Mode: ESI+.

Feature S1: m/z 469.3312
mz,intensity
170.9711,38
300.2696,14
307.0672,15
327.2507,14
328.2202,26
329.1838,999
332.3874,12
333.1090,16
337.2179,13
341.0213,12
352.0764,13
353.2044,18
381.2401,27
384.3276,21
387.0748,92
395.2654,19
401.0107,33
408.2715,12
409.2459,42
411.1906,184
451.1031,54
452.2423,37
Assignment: Tentative composition C28H46NaO4+. This scan alone may not settle the call. Some main peaks are unassigned, so the spectrum may be mixed. tR 31.3 min.

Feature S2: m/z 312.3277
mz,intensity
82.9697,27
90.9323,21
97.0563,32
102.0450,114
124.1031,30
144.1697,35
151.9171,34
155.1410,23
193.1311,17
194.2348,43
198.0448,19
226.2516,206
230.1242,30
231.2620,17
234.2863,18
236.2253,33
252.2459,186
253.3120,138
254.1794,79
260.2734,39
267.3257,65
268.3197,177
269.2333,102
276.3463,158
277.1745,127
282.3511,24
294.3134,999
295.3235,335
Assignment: Tentative composition C20H42NO+. tR 31.3 min.

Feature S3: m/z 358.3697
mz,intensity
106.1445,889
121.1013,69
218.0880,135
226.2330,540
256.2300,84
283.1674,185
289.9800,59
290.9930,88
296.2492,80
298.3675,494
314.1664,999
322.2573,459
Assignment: Tentative composition C22H48NO2+. Some main peaks are unassigned, so the spectrum may be mixed. tR 31.3 min.

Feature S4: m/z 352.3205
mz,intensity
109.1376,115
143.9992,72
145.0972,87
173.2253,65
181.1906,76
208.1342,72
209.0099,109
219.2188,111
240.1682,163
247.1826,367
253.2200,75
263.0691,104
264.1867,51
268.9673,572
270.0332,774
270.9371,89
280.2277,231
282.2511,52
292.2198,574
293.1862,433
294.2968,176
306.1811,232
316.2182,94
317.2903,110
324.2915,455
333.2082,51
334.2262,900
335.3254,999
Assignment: Tentative composition C20H43NNaO2+. Another ion of the same compound would help confirm this. Some main peaks are unassigned, so the spectrum may be mixed. tR 31.3 min.

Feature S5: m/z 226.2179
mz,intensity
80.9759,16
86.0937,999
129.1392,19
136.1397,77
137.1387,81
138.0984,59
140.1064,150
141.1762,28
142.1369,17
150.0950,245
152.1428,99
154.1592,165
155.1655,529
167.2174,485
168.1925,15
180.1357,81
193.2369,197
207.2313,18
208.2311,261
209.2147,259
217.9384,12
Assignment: Tentative composition C14H28NO+. This scan alone may not settle the call. Some main peaks are unassigned, so the spectrum may be mixed. tR 31.2 min.

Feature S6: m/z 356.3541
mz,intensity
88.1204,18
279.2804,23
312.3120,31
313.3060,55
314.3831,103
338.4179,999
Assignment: Ion formula C22H46NO2+; adduct and structure open. Some main peaks are unassigned, so the spectrum may be mixed. tR 31.3 min.

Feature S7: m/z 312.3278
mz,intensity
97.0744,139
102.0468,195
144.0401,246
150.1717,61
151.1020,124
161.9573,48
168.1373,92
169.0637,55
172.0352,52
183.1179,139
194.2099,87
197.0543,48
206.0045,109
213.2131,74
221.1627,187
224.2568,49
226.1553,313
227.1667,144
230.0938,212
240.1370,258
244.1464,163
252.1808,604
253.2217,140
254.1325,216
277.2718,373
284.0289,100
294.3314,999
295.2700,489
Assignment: Tentative composition C20H42NO+. This scan alone may not settle the call. Some main peaks are unassigned, so the spectrum may be mixed. tR 31.2 min.

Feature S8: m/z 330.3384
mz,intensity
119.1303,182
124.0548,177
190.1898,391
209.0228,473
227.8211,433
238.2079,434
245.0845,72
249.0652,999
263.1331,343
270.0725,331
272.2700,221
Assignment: Tentative composition C20H44NO2+. Some main peaks are unassigned, so the spectrum may be mixed. tR 31.2 min.

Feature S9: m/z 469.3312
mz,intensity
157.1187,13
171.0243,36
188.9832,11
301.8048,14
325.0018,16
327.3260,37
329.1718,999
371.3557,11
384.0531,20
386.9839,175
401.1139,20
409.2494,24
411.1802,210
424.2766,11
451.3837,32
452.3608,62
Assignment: Tentative composition C28H46NaO4+. This scan alone may not settle the call. tR 31.5 min.

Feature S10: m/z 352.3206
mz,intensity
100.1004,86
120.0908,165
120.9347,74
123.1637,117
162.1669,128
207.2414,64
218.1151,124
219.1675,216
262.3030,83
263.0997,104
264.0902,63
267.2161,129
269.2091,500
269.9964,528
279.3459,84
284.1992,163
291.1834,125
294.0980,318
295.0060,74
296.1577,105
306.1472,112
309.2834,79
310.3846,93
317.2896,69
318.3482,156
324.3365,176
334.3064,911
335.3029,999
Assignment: Tentative composition C20H43NNaO2+. Another ion of the same compound would help confirm this. Some main peaks are unassigned, so the spectrum may be mixed. tR 31.4 min.

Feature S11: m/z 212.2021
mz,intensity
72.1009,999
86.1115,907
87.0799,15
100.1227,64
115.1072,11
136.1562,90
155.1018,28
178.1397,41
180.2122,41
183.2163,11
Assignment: Tentative composition C13H26NO+. Some main peaks are unassigned, so the spectrum may be mixed. tR 31.4 min.

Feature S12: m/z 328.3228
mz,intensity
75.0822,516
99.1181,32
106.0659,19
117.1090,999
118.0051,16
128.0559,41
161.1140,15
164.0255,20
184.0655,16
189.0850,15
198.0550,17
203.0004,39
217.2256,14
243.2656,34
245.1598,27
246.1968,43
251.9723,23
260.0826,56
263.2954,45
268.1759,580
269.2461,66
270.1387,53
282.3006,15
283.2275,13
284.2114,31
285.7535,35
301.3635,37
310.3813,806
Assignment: Tentative composition C20H42NO2+. Some main peaks are unassigned, so the spectrum may be mixed. tR 31.3 min.

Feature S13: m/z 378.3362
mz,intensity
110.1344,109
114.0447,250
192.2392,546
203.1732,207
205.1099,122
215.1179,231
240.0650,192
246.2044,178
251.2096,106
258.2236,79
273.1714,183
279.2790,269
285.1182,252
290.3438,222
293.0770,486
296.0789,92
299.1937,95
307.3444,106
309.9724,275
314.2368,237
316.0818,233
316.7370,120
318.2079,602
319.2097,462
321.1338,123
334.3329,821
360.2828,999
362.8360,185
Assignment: Ion formula C22H45NNaO2+; adduct and structure open. Another ion of the same compound would help confirm this. Some main peaks are unassigned, so the spectrum may be mixed. tR 31.2 min.

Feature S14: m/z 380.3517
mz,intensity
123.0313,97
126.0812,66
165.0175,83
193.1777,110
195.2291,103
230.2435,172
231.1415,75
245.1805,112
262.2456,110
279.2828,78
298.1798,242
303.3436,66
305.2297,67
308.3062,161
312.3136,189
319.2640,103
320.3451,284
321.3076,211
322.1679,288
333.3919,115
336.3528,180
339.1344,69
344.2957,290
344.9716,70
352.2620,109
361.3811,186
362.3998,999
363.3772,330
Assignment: Tentative composition C22H47NNaO2+. Another ion of the same compound would help confirm this. tR 31.1 min.

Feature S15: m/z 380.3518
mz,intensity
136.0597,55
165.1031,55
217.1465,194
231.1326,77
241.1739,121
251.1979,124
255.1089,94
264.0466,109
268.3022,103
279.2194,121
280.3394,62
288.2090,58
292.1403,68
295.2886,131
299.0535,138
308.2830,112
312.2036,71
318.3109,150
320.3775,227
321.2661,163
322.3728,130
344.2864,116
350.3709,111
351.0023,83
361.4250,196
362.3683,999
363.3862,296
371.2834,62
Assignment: Tentative composition C22H47NNaO2+. Another ion of the same compound would help confirm this. Some main peaks are unassigned, so the spectrum may be mixed. tR 31.3 min.

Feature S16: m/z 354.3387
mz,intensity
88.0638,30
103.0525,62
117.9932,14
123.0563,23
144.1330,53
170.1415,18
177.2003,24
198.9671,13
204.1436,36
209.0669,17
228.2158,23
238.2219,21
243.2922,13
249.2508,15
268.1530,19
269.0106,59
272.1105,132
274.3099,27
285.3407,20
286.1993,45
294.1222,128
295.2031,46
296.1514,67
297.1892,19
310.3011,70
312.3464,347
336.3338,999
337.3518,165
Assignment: Tentative composition C22H44NO2+. This scan alone may not settle the call. Some main peaks are unassigned, so the spectrum may be mixed. tR 31.2 min.

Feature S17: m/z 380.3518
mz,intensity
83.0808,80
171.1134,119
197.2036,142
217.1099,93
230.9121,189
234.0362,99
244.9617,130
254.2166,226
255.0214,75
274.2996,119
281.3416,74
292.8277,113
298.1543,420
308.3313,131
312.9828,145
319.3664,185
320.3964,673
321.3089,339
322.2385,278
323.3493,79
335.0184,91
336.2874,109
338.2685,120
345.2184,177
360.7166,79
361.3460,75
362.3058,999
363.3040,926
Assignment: Tentative composition C22H47NNaO2+. Another ion of the same compound would help confirm this. Some main peaks are unassigned, so the spectrum may be mixed. tR 31.5 min.

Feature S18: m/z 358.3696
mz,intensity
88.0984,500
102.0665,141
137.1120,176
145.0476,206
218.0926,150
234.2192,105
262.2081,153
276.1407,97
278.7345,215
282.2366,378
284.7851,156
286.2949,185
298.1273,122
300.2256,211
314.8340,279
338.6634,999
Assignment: Tentative composition C22H48NO2+. tR 31.4 min.

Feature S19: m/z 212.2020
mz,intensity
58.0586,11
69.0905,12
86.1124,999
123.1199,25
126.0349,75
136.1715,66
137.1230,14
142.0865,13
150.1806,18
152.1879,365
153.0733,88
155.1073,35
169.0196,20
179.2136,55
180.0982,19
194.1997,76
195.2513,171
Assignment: Tentative composition C13H26NO+. This scan alone may not settle the call. Some main peaks are unassigned, so the spectrum may be mixed. tR 31.2 min.

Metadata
Sample origin: Homo sapiens
MS platform: LTQ Orbitrap Velos
Sample metadata: treatment: viral protein orf7a plasmid; strain: HEK293T; time: 48 h; material: cells
Data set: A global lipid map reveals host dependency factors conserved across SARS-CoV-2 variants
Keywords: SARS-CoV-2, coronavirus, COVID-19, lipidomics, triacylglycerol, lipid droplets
